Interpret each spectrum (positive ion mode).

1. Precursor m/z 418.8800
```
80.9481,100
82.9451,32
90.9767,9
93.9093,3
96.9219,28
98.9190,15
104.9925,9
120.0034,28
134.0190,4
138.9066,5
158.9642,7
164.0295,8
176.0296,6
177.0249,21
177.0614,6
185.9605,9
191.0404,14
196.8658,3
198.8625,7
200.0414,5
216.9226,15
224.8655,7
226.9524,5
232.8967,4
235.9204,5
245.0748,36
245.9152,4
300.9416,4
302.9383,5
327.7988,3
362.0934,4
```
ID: Likely inorganic or metal-containing ion. Elutes at 0.2 min.

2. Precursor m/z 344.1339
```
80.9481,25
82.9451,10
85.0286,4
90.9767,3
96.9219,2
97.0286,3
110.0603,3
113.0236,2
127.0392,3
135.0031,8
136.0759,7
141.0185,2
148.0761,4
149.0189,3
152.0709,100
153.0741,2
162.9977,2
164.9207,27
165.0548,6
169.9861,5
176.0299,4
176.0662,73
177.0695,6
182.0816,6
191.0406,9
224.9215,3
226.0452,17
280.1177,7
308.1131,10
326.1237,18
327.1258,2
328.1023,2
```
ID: Tentative composition C15H22NO8+. Elutes at 0.4 min.

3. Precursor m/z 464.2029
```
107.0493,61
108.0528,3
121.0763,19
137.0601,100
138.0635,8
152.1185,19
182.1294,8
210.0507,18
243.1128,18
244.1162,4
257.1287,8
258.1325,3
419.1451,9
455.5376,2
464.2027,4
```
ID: Fragments with one fitting formula: 152.1185 C8H14N3+, 137.0601 C8H9O2+, 121.0763 C7H9N2+, 107.0493 C7H7O+. Elutes at 0.5 min.

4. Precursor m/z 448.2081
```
107.0493,100 C7H7O+
108.0526,7
121.0763,25 C7H9N2+
166.1341,11 C9H16N3+
227.1181,43 C14H15N2O+
228.1216,7
403.1503,20 C20H23N2O7+
404.1537,5
448.2081,4 C22H30N3O7+ (precursor)
```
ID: Likely CN(C)CCN(Cc1ccc(OC2OC(C(=O)O)C(O)C(O)C2O)cc1)c1ccccn1 or a close isomer (C22H29N3O7, [M+H]+). Class: Organooxygen compounds. Elutes at 0.5 min.
Structure candidates for C22H29N3O7 [M+H]+, most likely first: CN(C)CCN(Cc1ccc(OC2OC(C(=O)O)C(O)C(O)C2O)cc1)c1ccccn1: 77%; none of these: 23%

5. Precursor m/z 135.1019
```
55.9349,10
57.0340,3
59.0497,100 C3H7O+
72.0811,4
73.0650,10 C4H9O+
91.0543,14
117.9357,3
121.0889,3
124.8346,4
```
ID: [M+H]+ of C6H14O3, probably Diglyme, COCCOCCOC. Class: Organooxygen compounds. Elutes at 0.7 min.
Structure candidates for C6H14O3 [M+H]+, most likely first: Diglyme, COCCOCCOC: 71%; none of these: 29%

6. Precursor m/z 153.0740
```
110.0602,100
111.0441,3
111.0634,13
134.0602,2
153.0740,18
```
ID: [M+H]+ of C8H9NO2, probably Acetaminophen, CC(=O)Nc1ccc(O)cc1. The selected precursor is its M+1 isotope peak. Elutes at 0.8 min.

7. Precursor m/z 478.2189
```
121.0763,25 C7H9N2+
137.0601,100 C8H9O2+
138.0634,8
166.1341,13 C9H16N3+
257.1286,26 C15H17N2O2+
258.1318,5
433.1608,12 C21H25N2O8+
434.1645,2
```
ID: C23H32N3O8+; most likely C23H31N3O8 as [M+H]+. No structure assigned. Elutes at 0.8 min.

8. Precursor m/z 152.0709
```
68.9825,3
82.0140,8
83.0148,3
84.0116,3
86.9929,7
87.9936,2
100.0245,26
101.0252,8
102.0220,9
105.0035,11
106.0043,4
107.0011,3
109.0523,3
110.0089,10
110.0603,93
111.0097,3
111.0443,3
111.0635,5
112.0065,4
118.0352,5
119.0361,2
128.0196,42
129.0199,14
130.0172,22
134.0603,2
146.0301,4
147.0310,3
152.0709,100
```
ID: [M+H]+ of C8H9NO2, probably Acetaminophen, CC(=O)Nc1ccc(O)cc1. Elutes at 1.1 min.

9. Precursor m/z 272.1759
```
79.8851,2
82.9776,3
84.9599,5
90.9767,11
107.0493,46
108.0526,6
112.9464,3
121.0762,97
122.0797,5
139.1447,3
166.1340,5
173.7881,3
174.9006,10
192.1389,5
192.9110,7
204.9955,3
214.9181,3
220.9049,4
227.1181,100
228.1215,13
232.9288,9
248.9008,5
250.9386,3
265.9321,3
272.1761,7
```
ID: Mass differences fit C2H7N to 227.1181. Fragments with one fitting formula: 121.0762 C7H9N2+, 107.0493 C7H7O+. Candidate ion formulas, none certain: C16H22N3O+, score 0.46. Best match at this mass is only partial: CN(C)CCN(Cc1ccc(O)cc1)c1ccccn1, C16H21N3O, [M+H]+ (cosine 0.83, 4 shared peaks). Elutes at 1.4 min.

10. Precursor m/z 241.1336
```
53.0119,3
60.0811,3
60.9630,3
68.0441,3
79.0090,3
91.8913,3
100.1122,4
121.0651,100 C8H9O+
122.0685,10
181.0502,4
193.8894,5
241.1336,48 C15H17N2O+ (precursor)
```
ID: C15H17N2O+; most likely C15H16N2O as [M+H]+. No structure assigned. Elutes at 2.6 min.

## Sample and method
Organism or sample type: Homo sapiens
Acquired on: Q Exactive
Material: serum
Data set: U19 T1000 Serum Untargeted Metabolomics
Repository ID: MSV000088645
